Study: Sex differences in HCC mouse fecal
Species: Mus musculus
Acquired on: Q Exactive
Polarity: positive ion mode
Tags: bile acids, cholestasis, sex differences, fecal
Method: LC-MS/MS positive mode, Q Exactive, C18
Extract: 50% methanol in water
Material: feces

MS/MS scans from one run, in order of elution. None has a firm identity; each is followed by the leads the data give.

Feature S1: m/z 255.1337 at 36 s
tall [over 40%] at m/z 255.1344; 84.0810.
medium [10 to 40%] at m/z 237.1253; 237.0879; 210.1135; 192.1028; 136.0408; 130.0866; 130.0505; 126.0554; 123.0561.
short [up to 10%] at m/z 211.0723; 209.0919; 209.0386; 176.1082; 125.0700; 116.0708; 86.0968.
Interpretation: Tentative composition C12H19N2O4+. Likely class: Carboxylic acids and derivatives. (p = 0.56).
Fragment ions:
84.0810: C5H10N+
86.0968: C5H12N+
116.0708: C5H10NO2+
123.0561: C6H7N2O+
126.0554: C6H8NO2+
130.0505: C5H8NO3+
130.0866: C6H12NO2+
176.1082: C11H14NO+
192.1028: C11H14NO2+
209.0919: C10H13N2O3+
210.1135: C11H16NO3+
211.0723: C9H11N2O4+
255.1344: C12H19N2O4+ (precursor)
Chance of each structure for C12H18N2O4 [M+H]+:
Pyridosine, Cc1cc(=O)c(O)cn1CCCCC(N)C(=O)O (0.10)
Furosine, NC(CCCCNCC(=O)c1ccco1)C(=O)O (0.05)
other (0.85)

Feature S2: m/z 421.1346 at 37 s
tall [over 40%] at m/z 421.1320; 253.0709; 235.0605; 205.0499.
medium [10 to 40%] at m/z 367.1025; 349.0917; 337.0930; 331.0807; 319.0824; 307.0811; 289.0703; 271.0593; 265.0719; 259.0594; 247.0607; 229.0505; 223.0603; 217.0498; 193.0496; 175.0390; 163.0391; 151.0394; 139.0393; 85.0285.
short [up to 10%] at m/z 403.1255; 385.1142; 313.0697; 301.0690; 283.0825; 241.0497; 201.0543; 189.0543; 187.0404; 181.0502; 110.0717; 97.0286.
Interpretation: Neutral losses: 2 H2O to 385.1142, 3 H2O to 367.1025, C12H20O10 to 97.0286. Fragments with one fitting formula: 139.0393 C7H7O3+, 110.0717 C5H8N3+, 97.0286 C5H5O2+, 85.0285 C4H5O2+.

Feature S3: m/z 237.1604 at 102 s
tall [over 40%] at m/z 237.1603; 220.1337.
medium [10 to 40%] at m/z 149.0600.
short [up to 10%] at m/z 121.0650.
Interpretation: Tentatively N-(4-aminobutyl)-3-(2-hydroxyphenyl)propanamide, NCCCCNC(=O)CCc1ccccc1O (C13H20N2O2, [M+H]+). (p = 0.62).
Fragment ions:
121.0650: C8H9O+
149.0600: C9H9O2+
220.1337: C13H18NO2+
237.1603: C13H21N2O2+ (precursor)
Chance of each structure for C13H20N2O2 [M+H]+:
N-(4-aminobutyl)-3-(2-hydroxyphenyl)propanamide, NCCCCNC(=O)CCc1ccccc1O (0.62)
N-(4-aminobutyl)-3-(4-hydroxyphenyl)propanimidic acid, NCCCCNC(=O)CCc1ccc(O)cc1 (0.04)
other (0.34)

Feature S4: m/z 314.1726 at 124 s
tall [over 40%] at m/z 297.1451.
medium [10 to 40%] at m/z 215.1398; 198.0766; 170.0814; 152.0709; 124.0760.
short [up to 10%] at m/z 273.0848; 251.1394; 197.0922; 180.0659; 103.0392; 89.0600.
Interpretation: C14H24N3O5+; most likely C14H23N3O5 as [M+H]+. No structure assigned. Likely class: Carboxylic acids and derivatives. (p = 0.86).
Fragment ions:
89.0600: C4H9O2+
103.0392: C4H7O3+
124.0760: C7H10NO+
152.0709: C8H10NO2+
170.0814: C8H12NO3+
180.0659: C9H10NO3+
197.0922: C9H13N2O3+
198.0766: C9H12NO4+
215.1398: C10H19N2O3+
251.1394: C13H19N2O3+
297.1451: C14H21N2O5+
Chance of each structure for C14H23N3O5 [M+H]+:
CC(C)C(NC(=O)C1CCCN1C(=O)CCC(N)=O)C(=O)O (in silico) (0.16)
other (0.84)

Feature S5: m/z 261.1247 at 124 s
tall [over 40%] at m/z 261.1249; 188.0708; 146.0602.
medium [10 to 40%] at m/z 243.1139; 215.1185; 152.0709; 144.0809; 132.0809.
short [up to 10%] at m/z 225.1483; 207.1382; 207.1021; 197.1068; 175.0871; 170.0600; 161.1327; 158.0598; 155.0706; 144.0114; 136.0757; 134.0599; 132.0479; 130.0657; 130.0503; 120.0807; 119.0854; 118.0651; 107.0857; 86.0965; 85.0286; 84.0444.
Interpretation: Neutral losses: H2O to 243.1139, CH2O2 to 215.1185, C5H7NO3 to 132.0809. Fragments with one fitting formula: 161.1327 C12H17+, 152.0709 C8H10NO2+, 144.0809 C10H10N+, 132.0809 C9H10N+, 119.0854 C9H11+, 118.0651 C8H8N+, 86.0965 C5H12N+, 85.0286 C4H5O2+. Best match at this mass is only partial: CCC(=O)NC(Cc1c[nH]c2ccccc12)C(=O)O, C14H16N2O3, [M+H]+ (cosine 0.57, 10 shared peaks). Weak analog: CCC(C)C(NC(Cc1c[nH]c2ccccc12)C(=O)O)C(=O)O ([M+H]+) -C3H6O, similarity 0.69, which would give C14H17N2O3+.

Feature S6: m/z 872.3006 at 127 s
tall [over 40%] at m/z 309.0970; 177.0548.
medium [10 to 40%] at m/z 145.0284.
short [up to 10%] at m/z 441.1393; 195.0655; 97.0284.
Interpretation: C35H54NO24+; most likely C35H50O24 as [M+NH4]+. No structure assigned. Likely class: Cinnamic acids and derivatives. (p = 0.89).
Fragment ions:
97.0284: C5H5O2+
145.0284: C9H5O2+
177.0548: C10H9O3+
195.0655: C10H11O4+
309.0970: C15H17O7+
441.1393: C20H25O11+

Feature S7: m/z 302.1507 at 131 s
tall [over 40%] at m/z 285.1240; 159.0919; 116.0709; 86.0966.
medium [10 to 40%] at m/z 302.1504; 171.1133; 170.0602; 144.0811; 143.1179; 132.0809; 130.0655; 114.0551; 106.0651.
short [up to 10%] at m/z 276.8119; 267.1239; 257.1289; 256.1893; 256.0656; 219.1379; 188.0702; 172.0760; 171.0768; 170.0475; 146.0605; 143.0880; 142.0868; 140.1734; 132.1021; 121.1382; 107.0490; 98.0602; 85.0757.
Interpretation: [M+H]+ of C16H19N3O3; probably trp-pro, NC(Cc1c[nH]c2ccccc12)C(=O)N1CCCC1C(=O)O or a near isomer. Likely class: Carboxylic acids and derivatives. (p = 0.77).
Fragment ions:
85.0757: C4H9N2+
86.0966: C5H12N+
98.0602: C5H8NO+
106.0651: C7H8N+
107.0490: C7H7O+
114.0551: C5H8NO2+
116.0709: C5H10NO2+
130.0655: C9H8N+
132.0809: C9H10N+
132.1021: C6H14NO2+
142.0868: C7H12NO2+
143.1179: C7H15N2O+
144.0811: C10H10N+
146.0605: C9H8NO+
159.0919: C10H11N2+
170.0602: C11H8NO+
171.0768: C7H11N2O3+
171.1133: C8H15N2O2+
172.0760: C11H10NO+
188.0702: C11H10NO2+
219.1379: C14H19O2+
257.1289: C15H17N2O2+
285.1240: C16H17N2O3+
302.1504: C16H20N3O3+ (precursor)
Chance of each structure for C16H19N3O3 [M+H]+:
trp-pro, NC(Cc1c[nH]c2ccccc12)C(=O)N1CCCC1C(=O)O (0.77)
other (0.23)

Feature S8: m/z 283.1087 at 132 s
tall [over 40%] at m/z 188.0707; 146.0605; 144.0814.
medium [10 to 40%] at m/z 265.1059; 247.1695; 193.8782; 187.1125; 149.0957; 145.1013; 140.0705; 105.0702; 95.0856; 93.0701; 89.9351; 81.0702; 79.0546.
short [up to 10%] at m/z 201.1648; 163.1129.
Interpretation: Fragments with one fitting formula: 145.1013 C11H13+, 144.0814 C10H10N+, 105.0702 C8H9+, 95.0856 C7H11+, 93.0701 C7H9+, 81.0702 C6H9+, 79.0546 C6H7+. Ranked ion formulas (unconfirmed): C16H15N2O3+, score 0.45.
